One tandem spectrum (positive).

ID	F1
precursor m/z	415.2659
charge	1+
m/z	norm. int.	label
57.0703	1	C4H9+
71.0858	1	C5H11+
81.0699	1	C6H9+
85.1011	1	C6H13+
89.0597	2	C4H9O2+
95.0855	1	C7H11+
152.0597	1
174.0724	2
196.0856	2
199.1691	12	C12H23O2+
200.1725	2
218.0986	1
240.1117	1
415.2670	100	precursor
Annotation: Ion C20H40NaO7+, likely [M+Na]+ of C20H40O7; structure open. This ion alone may not settle the call. (p = 0.81). RT 357 s.

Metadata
Acquired on: Q Exactive
Study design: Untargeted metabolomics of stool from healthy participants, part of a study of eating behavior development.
Sample metadata: run type: blank; method: C18 RP-UHPLC, Q Exactive, positive mode
Project: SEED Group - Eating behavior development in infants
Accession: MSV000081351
